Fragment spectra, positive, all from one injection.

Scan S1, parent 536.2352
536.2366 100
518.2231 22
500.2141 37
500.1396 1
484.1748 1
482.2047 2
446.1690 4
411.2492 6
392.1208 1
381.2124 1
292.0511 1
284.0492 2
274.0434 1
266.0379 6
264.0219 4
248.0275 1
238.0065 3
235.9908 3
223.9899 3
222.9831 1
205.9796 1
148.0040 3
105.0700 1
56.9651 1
Mass differences fit 2 H2O to 500.2141. Ranked ion formulas (unconfirmed): C30H32F2N3O4+ 0.12. tR 5.9 min.

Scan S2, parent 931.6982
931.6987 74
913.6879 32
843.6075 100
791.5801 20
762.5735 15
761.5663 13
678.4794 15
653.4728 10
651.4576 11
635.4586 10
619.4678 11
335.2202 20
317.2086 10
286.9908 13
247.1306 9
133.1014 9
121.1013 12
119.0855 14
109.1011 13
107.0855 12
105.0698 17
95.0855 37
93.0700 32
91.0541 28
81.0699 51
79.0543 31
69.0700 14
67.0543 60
Mass differences fit H2O to 913.6879. Low-mass fragments fit 133.1014 C10H13+, 121.1013 C9H13+, 119.0855 C9H11+, 109.1011 C8H13+, 107.0855 C8H11+, 105.0698 C8H9+, 95.0855 C7H11+, 93.0700 C7H9+, 91.0541 C7H7+, 81.0699 C6H9+, 79.0543 C6H7+, 69.0700 C5H9+, 67.0543 C5H7+. tR 5.5 min.

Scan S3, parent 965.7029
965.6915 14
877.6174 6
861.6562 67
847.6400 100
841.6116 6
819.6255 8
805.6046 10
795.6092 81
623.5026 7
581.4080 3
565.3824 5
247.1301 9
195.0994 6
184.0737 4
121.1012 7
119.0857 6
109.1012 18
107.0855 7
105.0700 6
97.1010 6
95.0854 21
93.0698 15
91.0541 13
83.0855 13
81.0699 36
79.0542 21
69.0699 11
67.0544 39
Low-mass fragments fit 121.1012 C9H13+, 119.0857 C9H11+, 109.1012 C8H13+, 107.0855 C8H11+, 105.0700 C8H9+, 97.1010 C7H13+, 95.0854 C7H11+, 93.0698 C7H9+, 91.0541 C7H7+, 83.0855 C6H11+, 81.0699 C6H9+, 79.0542 C6H7+, 69.0699 C5H9+, 67.0544 C5H7+. tR 5.5 min.

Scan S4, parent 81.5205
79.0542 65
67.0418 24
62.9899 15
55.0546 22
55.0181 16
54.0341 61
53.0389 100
No confident match or formula. tR 5.9 min.

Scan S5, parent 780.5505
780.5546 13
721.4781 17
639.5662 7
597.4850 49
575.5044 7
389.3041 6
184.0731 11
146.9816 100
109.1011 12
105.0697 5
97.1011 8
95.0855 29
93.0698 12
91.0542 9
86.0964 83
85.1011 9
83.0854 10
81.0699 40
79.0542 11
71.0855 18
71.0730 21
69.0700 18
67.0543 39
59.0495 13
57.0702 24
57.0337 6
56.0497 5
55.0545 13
C42H80NNaO8P+; most likely C42H80NO8P as [M+Na]+. No structure assigned. tR 5.5 min.
Peak assignments: 780.5546 = C42H80NNaO8P+ precursor; 721.4781 = C39H71NaO8P+ (C3H9N lost); 639.5662 = C41H76NaO3+; 575.5044 = C37H67O4+; 389.3041 = C25H41O3+; 146.9816 = C2H5NaO4P+; 109.1011 = C8H13+; 105.0697 = C8H9+; 97.1011 = C7H13+; 95.0855 = C7H11+; 93.0698 = C7H9+; 91.0542 = C7H7+; 86.0964 = C5H12N+; 85.1011 = C6H13+; 83.0854 = C6H11+; 81.0699 = C6H9+; 79.0542 = C6H7+; 71.0855 = C5H11+; 69.0700 = C5H9+; 67.0543 = C5H7+; 59.0495 = C3H7O+; 57.0702 = C4H9+; 57.0337 = C3H5O+; 56.0497 = C3H6N+; 55.0545 = C4H7+

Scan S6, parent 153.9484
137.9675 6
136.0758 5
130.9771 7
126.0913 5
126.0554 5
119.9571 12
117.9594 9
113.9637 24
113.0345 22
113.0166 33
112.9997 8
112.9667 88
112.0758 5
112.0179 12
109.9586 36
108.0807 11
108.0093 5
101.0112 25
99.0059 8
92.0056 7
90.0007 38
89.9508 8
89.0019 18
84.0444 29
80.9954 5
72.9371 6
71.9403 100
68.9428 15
Mass differences fit CO2 to 109.9586. tR 5.8 min.

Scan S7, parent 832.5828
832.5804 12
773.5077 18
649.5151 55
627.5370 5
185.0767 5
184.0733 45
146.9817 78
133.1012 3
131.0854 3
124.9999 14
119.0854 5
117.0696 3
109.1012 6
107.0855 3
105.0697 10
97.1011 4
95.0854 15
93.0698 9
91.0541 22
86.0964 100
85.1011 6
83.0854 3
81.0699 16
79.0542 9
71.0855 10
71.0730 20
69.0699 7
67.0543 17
C46H84NNaO8P+; most likely C46H84NO8P as [M+Na]+. No structure assigned. Likely class: Glycerophospholipids. tR 5.5 min.
Peak assignments: 832.5804 = C46H84NNaO8P+ precursor; 773.5077 = C43H75NaO8P+ (C3H9N lost); 146.9817 = C2H5NaO4P+; 119.0854 = C9H11+; 109.1012 = C8H13+; 105.0697 = C8H9+; 95.0854 = C7H11+; 93.0698 = C7H9+; 91.0541 = C7H7+; 86.0964 = C5H12N+; 85.1011 = C6H13+; 81.0699 = C6H9+; 79.0542 = C6H7+; 71.0855 = C5H11+; 69.0699 = C5H9+; 67.0543 = C5H7+

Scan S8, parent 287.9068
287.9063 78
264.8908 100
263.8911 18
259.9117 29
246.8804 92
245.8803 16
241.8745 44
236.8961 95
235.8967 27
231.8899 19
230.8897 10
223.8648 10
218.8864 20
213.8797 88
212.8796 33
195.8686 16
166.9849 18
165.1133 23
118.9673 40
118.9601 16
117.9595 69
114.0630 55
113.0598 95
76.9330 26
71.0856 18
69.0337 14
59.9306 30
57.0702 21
Reads as inorganic or metal-containing ion. tR 5.8 min.

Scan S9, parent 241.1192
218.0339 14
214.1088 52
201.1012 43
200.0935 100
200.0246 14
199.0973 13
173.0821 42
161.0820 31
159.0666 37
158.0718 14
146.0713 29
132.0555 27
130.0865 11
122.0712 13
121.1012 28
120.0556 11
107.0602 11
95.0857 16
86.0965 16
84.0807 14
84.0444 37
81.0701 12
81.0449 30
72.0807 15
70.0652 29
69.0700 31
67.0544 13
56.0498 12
Mass differences fit HCN to 214.1088. Low-mass fragments fit 173.0821 C9H9N4+, 161.0820 C8H9N4+, 159.0666 C8H7N4+, 146.0713 C8H8N3+, 132.0555 C7H6N3+, 130.0865 C6H12NO2+, 121.1012 C9H13+, 120.0556 C6H6N3+, 107.0602 C6H7N2+, 95.0857 C7H11+, 86.0965 C5H12N+, 84.0807 C5H10N+, 84.0444 C4H6NO+, 81.0701 C6H9+, 81.0449 C4H5N2+, 72.0807 C4H10N+, 70.0652 C4H8N+, 69.0700 C5H9+, 67.0544 C5H7+, 56.0498 C3H6N+. Ranked ion formulas (unconfirmed): C12H13N6+ 0.21. tR 5.3 min.

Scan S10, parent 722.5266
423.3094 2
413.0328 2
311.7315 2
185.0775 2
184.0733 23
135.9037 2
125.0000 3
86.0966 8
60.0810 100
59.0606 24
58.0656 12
Low-mass fragments fit 86.0966 C5H12N+, 60.0810 C3H10N+, 59.0606 C2H7N2+, 58.0656 C3H8N+. tR 5.2 min.

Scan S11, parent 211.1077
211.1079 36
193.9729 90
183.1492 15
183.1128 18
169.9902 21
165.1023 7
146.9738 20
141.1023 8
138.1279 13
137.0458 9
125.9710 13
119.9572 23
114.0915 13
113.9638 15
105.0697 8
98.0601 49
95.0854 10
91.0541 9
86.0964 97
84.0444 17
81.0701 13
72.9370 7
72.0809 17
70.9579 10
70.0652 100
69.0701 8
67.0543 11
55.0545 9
Best ion formula, uncertain: C10H15N2O3+. tR 5.9 min.
Peak assignments: 211.1079 = C10H15N2O3+ precursor; 183.1128 = C9H15N2O2+ (CO lost); 165.1023 = C9H13N2O+ (CH2O2 lost); 141.1023 = C7H13N2O+ (C3H2O2 lost); 114.0915 = C6H12NO+ (C4H3NO2 lost); 105.0697 = C8H9+; 98.0601 = C5H8NO+; 95.0854 = C7H11+; 91.0541 = C7H7+; 86.0964 = C5H12N+; 84.0444 = C4H6NO+; 81.0701 = C6H9+; 72.0809 = C4H10N+; 70.0652 = C4H8N+; 69.0701 = C5H9+; 67.0543 = C5H7+; 55.0545 = C4H7+

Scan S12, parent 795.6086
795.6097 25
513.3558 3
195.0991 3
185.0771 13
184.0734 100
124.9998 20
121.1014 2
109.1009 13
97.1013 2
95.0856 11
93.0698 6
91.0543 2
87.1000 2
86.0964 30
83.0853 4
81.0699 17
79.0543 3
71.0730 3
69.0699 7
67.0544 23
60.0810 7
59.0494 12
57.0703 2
Tentatively the lipid PC O-38:5 (C46H84NO7P, [M+H]+). What was isolated is the M+1 isotope of that ion. tR 5.3 min.

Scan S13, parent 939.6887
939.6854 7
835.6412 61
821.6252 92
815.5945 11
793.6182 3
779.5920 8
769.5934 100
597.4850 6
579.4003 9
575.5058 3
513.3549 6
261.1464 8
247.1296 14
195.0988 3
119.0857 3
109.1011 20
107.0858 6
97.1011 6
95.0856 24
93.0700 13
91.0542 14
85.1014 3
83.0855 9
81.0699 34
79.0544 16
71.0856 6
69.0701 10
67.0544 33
Low-mass fragments fit 109.1011 C8H13+, 107.0858 C8H11+, 97.1011 C7H13+, 95.0856 C7H11+, 93.0700 C7H9+, 91.0542 C7H7+, 83.0855 C6H11+, 81.0699 C6H9+, 79.0544 C6H7+, 71.0856 C5H11+, 69.0701 C5H9+, 67.0544 C5H7+. tR 5.4 min.

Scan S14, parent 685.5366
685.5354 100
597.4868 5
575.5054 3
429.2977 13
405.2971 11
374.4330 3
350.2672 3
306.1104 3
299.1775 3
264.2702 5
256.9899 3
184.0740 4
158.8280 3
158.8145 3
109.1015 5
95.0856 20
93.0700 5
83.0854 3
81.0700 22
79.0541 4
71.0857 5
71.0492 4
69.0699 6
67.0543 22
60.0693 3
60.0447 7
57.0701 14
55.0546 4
Low-mass fragments fit 109.1015 C8H13+, 95.0856 C7H11+, 93.0700 C7H9+, 83.0854 C6H11+, 81.0700 C6H9+, 79.0541 C6H7+, 71.0857 C5H11+, 71.0492 C4H7O+, 69.0699 C5H9+, 67.0543 C5H7+, 60.0447 C2H6NO+, 57.0701 C4H9+, 55.0546 C4H7+. tR 5.5 min.

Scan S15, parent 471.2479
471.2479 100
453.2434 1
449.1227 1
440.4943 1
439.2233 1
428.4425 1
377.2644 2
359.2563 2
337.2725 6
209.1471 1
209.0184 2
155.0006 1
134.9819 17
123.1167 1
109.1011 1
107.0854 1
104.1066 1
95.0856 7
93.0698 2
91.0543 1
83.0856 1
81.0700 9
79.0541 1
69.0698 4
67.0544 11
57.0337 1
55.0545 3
Tentatively CCCCCC=CCC=CCCCCCCCC(=O)OCC(O)COP(=O)(O)OC or a related isomer (C22H41O7P, [M+Na]+). tR 5.7 min.
Chance of each structure for C22H41O7P [M+Na]+: CCCCCC=CCC=CCCCCCCCC(=O)OCC(O)COP(=O)(O)OC, p=0.25; CCCCCC=CCC=CCCCCCCCC(=O)OC(CO)COP(=O)(O)OC (in silico), p=0.05; not listed, p=0.70
Peak assignments: 471.2479 = C22H41NaO7P+ precursor; 439.2233 = C21H37NaO6P+ (CH4O lost); 359.2563 = C21H36NaO3+; 209.0184 = C4H11NaO6P+; 134.9819 = CH5NaO4P+; 123.1167 = C9H15+; 109.1011 = C8H13+; 107.0854 = C8H11+; 95.0856 = C7H11+; 93.0698 = C7H9+; 91.0543 = C7H7+; 83.0856 = C6H11+; 81.0700 = C6H9+; 79.0541 = C6H7+; 69.0698 = C5H9+; 67.0544 = C5H7+; 57.0337 = C3H5O+; 55.0545 = C4H7+

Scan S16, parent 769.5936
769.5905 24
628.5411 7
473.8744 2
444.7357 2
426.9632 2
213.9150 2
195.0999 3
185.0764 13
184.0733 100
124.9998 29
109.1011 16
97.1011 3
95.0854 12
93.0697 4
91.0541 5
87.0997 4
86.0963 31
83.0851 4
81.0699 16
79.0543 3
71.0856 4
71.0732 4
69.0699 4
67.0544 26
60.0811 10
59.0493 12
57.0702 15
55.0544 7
Tentatively the lipid PC O-36:4 (C44H82NO7P, [M+H]+). What was isolated is the M+1 isotope of that ion. tR 5.3 min.

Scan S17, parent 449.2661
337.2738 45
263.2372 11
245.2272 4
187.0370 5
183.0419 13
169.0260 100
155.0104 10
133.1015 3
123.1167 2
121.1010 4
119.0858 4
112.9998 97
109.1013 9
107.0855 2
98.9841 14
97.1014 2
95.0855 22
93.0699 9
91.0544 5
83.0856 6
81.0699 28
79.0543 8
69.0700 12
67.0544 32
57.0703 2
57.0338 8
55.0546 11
Tentatively CCCCCC=CCC=CCCCCCCCC(=O)OCC(O)COP(=O)(O)OC or a related isomer (C22H41O7P, [M+H]+). Likely class: Glycerophospholipids. tR 5.6 min.
Chance of each structure for C22H41O7P [M+H]+: CCCCCC=CCC=CCCCCCCCC(=O)OCC(O)COP(=O)(O)OC, p=0.53; CCCCCC=CCC=CCCCCCCCC(=O)OC(CO)COP(=O)(O)OC (in silico), p=0.04; not listed, p=0.43
Peak assignments: 337.2738 = C21H37O3+; 263.2372 = C18H31O+; 187.0370 = C4H12O6P+; 183.0419 = C5H12O5P+; 169.0260 = C4H10O5P+; 155.0104 = C3H8O5P+; 121.1010 = C9H13+; 112.9998 = CH6O4P+; 109.1013 = C8H13+; 98.9841 = H4O4P+; 95.0855 = C7H11+; 93.0699 = C7H9+; 91.0544 = C7H7+; 83.0856 = C6H11+; 81.0699 = C6H9+; 79.0543 = C6H7+; 69.0700 = C5H9+; 67.0544 = C5H7+; 57.0338 = C3H5O+; 55.0546 = C4H7+

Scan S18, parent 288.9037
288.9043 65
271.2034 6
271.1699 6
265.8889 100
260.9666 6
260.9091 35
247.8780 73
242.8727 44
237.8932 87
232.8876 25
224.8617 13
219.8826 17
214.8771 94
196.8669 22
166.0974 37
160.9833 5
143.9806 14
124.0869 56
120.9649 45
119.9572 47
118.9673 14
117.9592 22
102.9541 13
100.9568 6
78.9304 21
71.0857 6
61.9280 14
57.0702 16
Reads as inorganic or metal-containing ion. tR 5.7 min.

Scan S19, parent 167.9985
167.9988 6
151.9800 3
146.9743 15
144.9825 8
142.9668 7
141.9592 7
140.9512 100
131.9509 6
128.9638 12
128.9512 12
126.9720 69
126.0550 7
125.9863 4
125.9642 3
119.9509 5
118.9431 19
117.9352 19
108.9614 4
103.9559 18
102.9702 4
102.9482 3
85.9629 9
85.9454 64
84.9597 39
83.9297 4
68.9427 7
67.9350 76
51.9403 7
Reads as inorganic or metal-containing ion. tR 5.9 min.

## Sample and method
Source: Mus musculus
MS platform: Q Exactive
Method: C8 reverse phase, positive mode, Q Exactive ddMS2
Setting: ileum
Time: 12 days post infection
Distance from anus: 10 cm
Health: healthy
Treatment: uninfected control
Material: small intestine tissue
Project: Mice GIMap Small-Intestine Positive
Repository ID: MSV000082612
